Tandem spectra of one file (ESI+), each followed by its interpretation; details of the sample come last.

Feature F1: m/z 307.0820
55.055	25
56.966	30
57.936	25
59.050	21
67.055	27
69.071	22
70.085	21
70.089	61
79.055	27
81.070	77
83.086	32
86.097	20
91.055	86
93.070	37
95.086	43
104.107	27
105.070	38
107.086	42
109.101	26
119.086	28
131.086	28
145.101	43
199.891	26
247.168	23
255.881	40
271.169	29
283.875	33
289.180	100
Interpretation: By mass alone: 109.101 C8H13+, 105.070 C8H9+, 104.107 C5H14NO+, 95.086 C7H11+, 93.070 C7H9+, 91.055 C7H7+, 86.097 C5H12N+, 83.086 C6H11+, 81.070 C6H9+, 79.055 C6H7+, 69.071 C5H9+, 67.055 C5H7+, 59.050 C3H7O+, 55.055 C4H7+. RT 330 s.

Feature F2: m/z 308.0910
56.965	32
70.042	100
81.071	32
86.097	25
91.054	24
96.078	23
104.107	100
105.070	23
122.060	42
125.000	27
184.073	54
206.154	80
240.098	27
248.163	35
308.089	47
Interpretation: By mass alone: 105.070 C8H9+, 104.107 C5H14NO+, 91.054 C7H7+, 86.097 C5H12N+, 81.071 C6H9+. RT 330 s.

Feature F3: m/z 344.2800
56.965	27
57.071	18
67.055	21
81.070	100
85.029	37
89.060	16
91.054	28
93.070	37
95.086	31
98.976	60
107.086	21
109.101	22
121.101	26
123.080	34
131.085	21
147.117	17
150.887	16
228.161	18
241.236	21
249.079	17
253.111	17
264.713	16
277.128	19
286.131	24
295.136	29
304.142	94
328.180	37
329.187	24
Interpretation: The ion is C19H38NO4+. RT 331 s.

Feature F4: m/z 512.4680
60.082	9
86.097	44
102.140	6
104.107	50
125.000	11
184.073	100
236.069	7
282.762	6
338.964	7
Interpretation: By mass alone: 104.107 C5H14NO+, 86.097 C5H12N+, 60.082 C3H10N+. RT 331 s.

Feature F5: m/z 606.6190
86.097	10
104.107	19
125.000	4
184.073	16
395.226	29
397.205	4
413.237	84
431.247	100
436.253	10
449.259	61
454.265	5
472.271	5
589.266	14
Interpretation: By mass alone: 104.107 C5H14NO+, 86.097 C5H12N+. RT 331 s.

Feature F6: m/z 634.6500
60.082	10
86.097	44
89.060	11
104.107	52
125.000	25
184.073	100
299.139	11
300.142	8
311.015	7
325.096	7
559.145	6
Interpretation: By mass alone: 104.107 C5H14NO+, 89.060 C4H9O2+, 86.097 C5H12N+, 60.082 C3H10N+. RT 331 s.

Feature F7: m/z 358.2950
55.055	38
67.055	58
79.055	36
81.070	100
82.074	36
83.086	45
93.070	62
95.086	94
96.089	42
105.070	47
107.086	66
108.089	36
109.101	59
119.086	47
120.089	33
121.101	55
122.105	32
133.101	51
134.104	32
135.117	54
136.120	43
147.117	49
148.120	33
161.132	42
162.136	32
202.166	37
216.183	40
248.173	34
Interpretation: Ion formula probably C20H40NO4+. A better scan would help confirm this. Estimated probability 0.74. RT 332 s.
Peak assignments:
55.055: C4H7+
67.055: C5H7+
79.055: C6H7+
81.070: C6H9+
83.086: C6H11+
93.070: C7H9+
95.086: C7H11+
105.070: C8H9+
107.086: C8H11+
109.101: C8H13+
119.086: C9H11+
121.101: C9H13+
133.101: C10H13+
135.117: C10H15+
147.117: C11H15+
161.132: C12H17+

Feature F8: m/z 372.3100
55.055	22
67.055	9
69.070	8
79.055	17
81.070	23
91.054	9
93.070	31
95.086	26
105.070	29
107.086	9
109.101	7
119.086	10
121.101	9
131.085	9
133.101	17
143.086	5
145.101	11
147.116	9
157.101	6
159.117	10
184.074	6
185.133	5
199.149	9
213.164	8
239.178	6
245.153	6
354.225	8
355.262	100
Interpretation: Ion formula probably C21H42NO4+. A better scan would help confirm this. Estimated probability 0.79. RT 332 s.
Peak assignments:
55.055: C4H7+
67.055: C5H7+
69.070: C5H9+
79.055: C6H7+
81.070: C6H9+
91.054: C7H7+
93.070: C7H9+
95.086: C7H11+
105.070: C8H9+
107.086: C8H11+
109.101: C8H13+
119.086: C9H11+
121.101: C9H13+
131.085: C10H11+
133.101: C10H13+
143.086: C11H11+
145.101: C11H13+
147.116: C11H15+
157.101: C12H13+
159.117: C12H15+
185.133: C14H17+
199.149: C15H19+

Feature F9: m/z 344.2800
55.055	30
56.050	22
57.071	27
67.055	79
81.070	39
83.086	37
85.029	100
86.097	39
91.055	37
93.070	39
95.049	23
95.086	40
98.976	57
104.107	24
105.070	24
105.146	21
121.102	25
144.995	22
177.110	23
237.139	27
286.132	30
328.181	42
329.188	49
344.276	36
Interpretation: Ion formula probably C19H38NO4+. Estimated probability 0.61. RT 332 s.
Peak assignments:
55.055: C4H7+
57.071: C4H9+
67.055: C5H7+
81.070: C6H9+
83.086: C6H11+
85.029: C4H5O2+
91.055: C7H7+
93.070: C7H9+
95.049: C6H7O+
95.086: C7H11+
105.070: C8H9+
121.102: C9H13+
344.276: C19H38NO4+ precursor

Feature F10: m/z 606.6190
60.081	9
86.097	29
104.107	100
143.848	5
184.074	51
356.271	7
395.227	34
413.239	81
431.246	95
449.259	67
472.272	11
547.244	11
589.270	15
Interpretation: By mass alone: 104.107 C5H14NO+, 86.097 C5H12N+, 60.081 C3H10N+. RT 332 s.

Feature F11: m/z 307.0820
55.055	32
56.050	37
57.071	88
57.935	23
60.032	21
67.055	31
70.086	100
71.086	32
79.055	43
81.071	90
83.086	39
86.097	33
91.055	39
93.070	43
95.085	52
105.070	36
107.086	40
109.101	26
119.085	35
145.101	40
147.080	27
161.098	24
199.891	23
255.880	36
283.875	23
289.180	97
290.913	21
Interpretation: Ion formula probably C16H11N4O3+. The call may need more than this one scan. RT 333 s.

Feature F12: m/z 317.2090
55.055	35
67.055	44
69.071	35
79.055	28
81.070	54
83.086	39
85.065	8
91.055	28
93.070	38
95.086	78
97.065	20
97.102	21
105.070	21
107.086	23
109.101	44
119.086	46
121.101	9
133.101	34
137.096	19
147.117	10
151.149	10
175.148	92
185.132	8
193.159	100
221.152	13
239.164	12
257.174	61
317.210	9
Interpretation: C20H29O3+; most likely C20H28O3 as [M+H]+. No structure assigned. A better scan would help confirm this. Estimated probability 0.73. RT 333 s.
Peak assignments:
55.055: C4H7+
67.055: C5H7+
69.071: C5H9+
79.055: C6H7+
81.070: C6H9+
83.086: C6H11+
85.065: C5H9O+
91.055: C7H7+
93.070: C7H9+
95.086: C7H11+
97.065: C6H9O+
97.102: C7H13+
105.070: C8H9+
107.086: C8H11+
109.101: C8H13+
119.086: C9H11+
121.101: C9H13+
133.101: C10H13+
137.096: C9H13O+
147.117: C11H15+
151.149: C11H19+
175.148: C13H19+
185.132: C14H17+
193.159: C13H21O+
239.164: C14H23O3+ (loss of C6H6)
317.210: C20H29O3+ precursor

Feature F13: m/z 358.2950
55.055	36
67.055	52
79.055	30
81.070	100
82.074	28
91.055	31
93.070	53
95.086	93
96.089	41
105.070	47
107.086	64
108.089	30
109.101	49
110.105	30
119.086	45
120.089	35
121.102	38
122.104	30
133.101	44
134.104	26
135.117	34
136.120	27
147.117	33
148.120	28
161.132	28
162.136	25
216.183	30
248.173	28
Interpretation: Ion formula probably C20H40NO4+. A better scan would help confirm this. Estimated probability 0.75. RT 333 s.
Peak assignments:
55.055: C4H7+
67.055: C5H7+
79.055: C6H7+
81.070: C6H9+
91.055: C7H7+
93.070: C7H9+
95.086: C7H11+
105.070: C8H9+
107.086: C8H11+
109.101: C8H13+
119.086: C9H11+
121.102: C9H13+
133.101: C10H13+
135.117: C10H15+
147.117: C11H15+
161.132: C12H17+

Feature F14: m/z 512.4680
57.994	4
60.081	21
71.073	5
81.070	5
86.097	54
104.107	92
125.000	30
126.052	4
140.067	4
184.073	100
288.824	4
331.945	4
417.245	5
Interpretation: By mass alone: 104.107 C5H14NO+, 86.097 C5H12N+, 60.081 C3H10N+. RT 334 s.

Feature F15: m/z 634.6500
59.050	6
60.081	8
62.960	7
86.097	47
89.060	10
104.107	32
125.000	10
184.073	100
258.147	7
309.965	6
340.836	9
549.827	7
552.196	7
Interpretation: By mass alone: 104.107 C5H14NO+, 89.060 C4H9O2+, 86.097 C5H12N+, 60.081 C3H10N+, 59.050 C3H7O+. RT 334 s.

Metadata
MS platform: Q Exactive
Preparation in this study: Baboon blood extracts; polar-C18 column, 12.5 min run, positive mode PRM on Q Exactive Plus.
Run type: pooled QC
Method: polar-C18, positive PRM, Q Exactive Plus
Study: Massive UTEP BB Pos PRM 04192019
